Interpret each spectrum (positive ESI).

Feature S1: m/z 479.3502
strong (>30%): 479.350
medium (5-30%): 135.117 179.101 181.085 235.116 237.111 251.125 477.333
Composition C30H48NaO3+; not identified further. Another ion of the same compound would help confirm this. It comes off at 455 s.

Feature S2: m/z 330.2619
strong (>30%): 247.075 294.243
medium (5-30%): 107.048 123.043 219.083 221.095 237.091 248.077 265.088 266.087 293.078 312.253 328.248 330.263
Likely formula C18H35NO4 ([M+H]+, ion C18H36NO4+). Much of the strong signal is not assigned to this ion. It comes off at 206 s.

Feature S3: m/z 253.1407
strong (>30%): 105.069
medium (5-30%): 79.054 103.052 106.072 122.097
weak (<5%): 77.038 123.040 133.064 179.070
Small ions: 105.069 C8H9+. It comes off at 316 s.

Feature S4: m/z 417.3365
strong (>30%): 119.085 [C9H11+]
medium (5-30%): 107.083 120.086 135.080 [C9H11O+] 145.099 [C11H13+] 147.114 159.117 163.112 169.102 225.161 [C17H21+] 229.159 251.178 381.317 399.325 [C27H43O2+]
Likely formula C27H44O3 ([M+H]+, ion C27H45O3+). Likely class: Steroids and steroid derivatives. (p = 0.71). It comes off at 353 s.
Structure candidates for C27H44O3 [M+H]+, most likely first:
Calcitriol, C=C1C(=CC=C2CCCC3(C)C2CCC3C(C)CCCC(C)(C)O)CC(O)CC1O: 33%
20S,23-dihydroxycholecalciferol, C=C1CCC(O)CC1=CC=C1CCCC2(C)C1CCC2C(C)(O)CC(O)CC(C)C: 21%
Secalciferol, C=C1CCC(O)CC1=CC=C1CCCC2(C)C1CCC2C(C)CCC(O)C(C)(C)O: 18%
Tacalcitol, C=C1C(=CC=C2CCCC3(C)C2CCC3C(C)CCC(O)C(C)C)CC(O)CC1O: 12%
none of these: 16%

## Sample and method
Organism: Ceratotherium simum simum
MS platform: maXis
Preparation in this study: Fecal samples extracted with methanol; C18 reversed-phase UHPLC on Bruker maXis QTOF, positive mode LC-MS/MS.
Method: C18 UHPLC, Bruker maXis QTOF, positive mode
Extract: methanol
Material: feces
Data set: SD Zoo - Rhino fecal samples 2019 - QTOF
